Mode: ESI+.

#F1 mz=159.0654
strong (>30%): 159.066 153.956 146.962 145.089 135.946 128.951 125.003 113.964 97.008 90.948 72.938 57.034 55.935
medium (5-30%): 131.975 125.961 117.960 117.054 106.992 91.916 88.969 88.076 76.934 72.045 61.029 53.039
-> Best ion formula, uncertain: C7H11O4+. A better scan would help confirm this. Some main peaks are unassigned, so the spectrum may be mixed. It comes off at 164 s.

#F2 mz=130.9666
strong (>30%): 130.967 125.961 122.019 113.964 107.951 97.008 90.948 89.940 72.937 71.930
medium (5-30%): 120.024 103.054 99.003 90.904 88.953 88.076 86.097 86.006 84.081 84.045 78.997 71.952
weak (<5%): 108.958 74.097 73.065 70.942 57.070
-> Reads as iron adduct ion (FeC2H5NO2+). (p = 0.97). It comes off at 164 s.

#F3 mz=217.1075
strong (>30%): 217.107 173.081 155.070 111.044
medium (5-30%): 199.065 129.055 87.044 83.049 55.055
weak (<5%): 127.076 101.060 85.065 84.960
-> [M+H]+ of C10H16O5; best candidate, uncertain: Lactone G (AA-DEG), O=C1CCCCC(=O)OCCOCCO1. (p = 0.61). It comes off at 166 s.
Peaks: 55.055: C4H7+ (C6H10O5 lost) | 83.049: C5H7O+ (C5H10O4 lost) | 85.065: C5H9O+ (C5H8O4 lost) | 87.044: C4H7O2+ (C6H10O3 lost) | 101.060: C5H9O2+ (C5H8O3 lost) | 111.044: C6H7O2+ (C4H10O3 lost) | 127.076: C7H11O2+ (C3H6O3 lost) | 129.055: C6H9O3+ (C4H8O2 lost) | 155.070: C8H11O3+ (C2H6O2 lost) | 173.081: C8H13O4+ (C2H4O lost) | 217.107: C10H17O5+ (precursor)
Ranked candidates for C10H16O5 [M+H]+: Lactone G (AA-DEG), O=C1CCCCC(=O)OCCOCCO1: 61% | not listed: 39%

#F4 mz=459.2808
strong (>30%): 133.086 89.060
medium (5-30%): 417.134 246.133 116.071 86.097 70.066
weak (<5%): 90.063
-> By mass alone: 133.086 C6H13O3+, 116.071 C5H10NO2+, 89.060 C4H9O2+, 86.097 C5H12N+, 70.066 C4H8N+. It comes off at 166 s.

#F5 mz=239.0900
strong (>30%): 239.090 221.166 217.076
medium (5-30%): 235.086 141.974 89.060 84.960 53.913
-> The ion is C10H16NaO5+. Another ion of the same compound would help confirm this. It comes off at 167 s.

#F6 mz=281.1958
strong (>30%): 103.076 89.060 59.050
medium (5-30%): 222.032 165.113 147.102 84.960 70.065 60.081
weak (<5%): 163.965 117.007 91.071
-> By mass alone: 147.102 C7H15O3+, 103.076 C5H11O2+, 89.060 C4H9O2+, 70.065 C4H8N+, 60.081 C3H10N+, 59.050 C3H7O+. It comes off at 167 s.

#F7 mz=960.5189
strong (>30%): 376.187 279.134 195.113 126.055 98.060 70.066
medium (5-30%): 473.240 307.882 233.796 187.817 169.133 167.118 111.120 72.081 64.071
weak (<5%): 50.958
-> Best ion formula, uncertain: C49H70N9O11+. (p = 0.58). It comes off at 170 s.
Peaks: 70.066: C4H8N+ | 72.081: C4H10N+ | 98.060: C5H8NO+ | 126.055: C6H8NO2+ | 167.118: C9H15N2O+ | 169.133: C9H17N2O+ | 195.113: C10H15N2O2+ | 279.134: C14H19N2O4+

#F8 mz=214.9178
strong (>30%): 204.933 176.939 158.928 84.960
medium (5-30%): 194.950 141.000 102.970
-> Likely inorganic or metal-containing ion. (p = 0.80). It comes off at 172 s.

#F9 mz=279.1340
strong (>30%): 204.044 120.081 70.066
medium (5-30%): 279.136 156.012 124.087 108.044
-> [M+H]+ of C14H18N2O4; probably prolyltyrosine, O=C(O)C(Cc1ccc(O)cc1)NC(=O)C1CCCN1 or a near isomer. Class: Carboxylic acids and derivatives. (p = 0.72). It comes off at 172 s.
Peaks: 70.066: C4H8N+ | 108.044: C6H6NO+ (C8H13NO3 lost) | 120.081: C8H10N+ (C6H9NO4 lost) | 279.136: C14H19N2O4+ (precursor)
Ranked candidates for C14H18N2O4 [M+H]+: prolyltyrosine, O=C(O)C(Cc1ccc(O)cc1)NC(=O)C1CCCN1: 72% | not listed: 28%

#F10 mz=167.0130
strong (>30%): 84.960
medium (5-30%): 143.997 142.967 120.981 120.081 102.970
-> Reads as calcium adduct ion (CaC5H7N2O2+). (p = 0.86). It comes off at 172 s.

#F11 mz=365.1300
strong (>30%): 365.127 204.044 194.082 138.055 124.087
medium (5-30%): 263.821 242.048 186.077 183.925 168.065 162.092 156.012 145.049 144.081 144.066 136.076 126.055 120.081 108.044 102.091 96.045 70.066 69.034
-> Likely formula C16H20N4O4S ([M+H]+, ion C16H21N4O4S+). Class: Benzene and substituted derivatives. A better scan would help confirm this. (p = 0.83). It comes off at 173 s.
Peaks: 69.034: C4H5O+ | 70.066: C4H8N+ | 96.045: C5H6NO+ | 102.091: C5H12NO+ | 108.044: C6H6NO+ | 120.081: C8H10N+ | 124.087: C6H10N3+ | 126.055: C6H8NO2+ | 136.076: C8H10NO+ | 138.055: C7H8NO2+ | 144.066: C6H10NO3+ | 144.081: C10H10N+ | 145.049: C6H9O4+ | 156.012: C6H6NO2S+ | 162.092: C10H12NO+ | 168.065: C8H10NO3+ (C8H11N3OS lost) | 186.077: C8H12NO4+ (C8H9N3S lost) | 194.082: C10H12NO3+ (C6H9N3OS lost) | 242.048: C10H12NO4S+ (C6H9N3 lost) | 365.127: C16H21N4O4S+ (precursor)

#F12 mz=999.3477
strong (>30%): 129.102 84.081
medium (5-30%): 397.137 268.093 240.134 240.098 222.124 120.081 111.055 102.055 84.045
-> By mass alone: 129.102 C6H13N2O+, 120.081 C8H10N+, 111.055 C5H7N2O+, 102.055 C4H8NO2+, 84.081 C5H10N+, 84.045 C4H6NO+. It comes off at 174 s.

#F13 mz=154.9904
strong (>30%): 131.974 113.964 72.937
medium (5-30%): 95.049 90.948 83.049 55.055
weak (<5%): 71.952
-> Likely inorganic or metal-containing ion. (p = 0.80). It comes off at 177 s.

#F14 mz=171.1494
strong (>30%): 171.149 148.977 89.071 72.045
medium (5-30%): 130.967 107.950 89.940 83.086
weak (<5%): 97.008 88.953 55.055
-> [M+H]+ of C9H18N2O; best candidate, uncertain: 3-Cyclohexyl-1,1-dimethylurea, CN(C)C(=O)NC1CCCCC1. (p = 0.59). It comes off at 177 s.
Peaks: 55.055: C4H7+ (C5H12N2O lost) | 72.045: C3H6NO+ (C6H13N lost) | 83.086: C6H11+ (C3H8N2O lost) | 89.071: C3H9N2O+ (C6H10 lost) | 171.149: C9H19N2O+ (precursor)
Ranked candidates for C9H18N2O [M+H]+: 3-Cyclohexyl-1,1-dimethylurea, CN(C)C(=O)NC1CCCCC1: 59% | not listed: 41%

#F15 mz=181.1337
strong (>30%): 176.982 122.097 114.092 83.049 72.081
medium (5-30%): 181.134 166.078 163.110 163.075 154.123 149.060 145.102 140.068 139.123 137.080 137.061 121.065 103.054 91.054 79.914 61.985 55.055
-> Likely formula C10H16N2O ([M+H]+, ion C10H17N2O+). (p = 0.84). It comes off at 178 s.
Peaks: 55.055: C4H7+ (C6H10N2O lost) | 72.081: C4H10N+ (C6H7NO lost) | 83.049: C5H7O+ (C5H10N2 lost) | 91.054: C7H7+ (C3H10N2O lost) | 103.054: C8H7+ (C2H10N2O lost) | 114.092: C6H12NO+ (C4H5N lost) | 121.065: C8H9O+ (C2H8N2 lost) | 122.097: C8H12N+ (C2H5NO lost) | 139.123: C8H15N2+ (C2H2O lost) | 154.123: C9H16NO+ (HCN lost) | 181.134: C10H17N2O+ (precursor)
Ranked candidates for C10H16N2O [M+H]+: CC(=O)NCCCCn1cccc1 (in silico): 18% | not listed: 82%

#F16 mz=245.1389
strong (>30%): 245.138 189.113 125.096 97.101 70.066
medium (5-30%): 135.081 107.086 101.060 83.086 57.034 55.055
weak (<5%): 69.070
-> Mass differences fit C6H10O5 to 83.086. By mass alone: 125.096 C8H13O+, 107.086 C8H11+, 101.060 C5H9O2+, 97.101 C7H13+, 83.086 C6H11+, 70.066 C4H8N+, 57.034 C3H5O+, 55.055 C4H7+. It comes off at 181 s.

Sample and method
Species: Homo sapiens
Acquired on: Q Exactive
Study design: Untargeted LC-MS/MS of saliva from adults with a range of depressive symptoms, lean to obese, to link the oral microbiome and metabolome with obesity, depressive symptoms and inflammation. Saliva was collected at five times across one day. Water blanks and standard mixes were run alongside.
Time: 12:00 h
Material: saliva
Extract: 80% methanol
Study: SEED - Saliva Dataset
Tags: saliva, human, SEED
Accession: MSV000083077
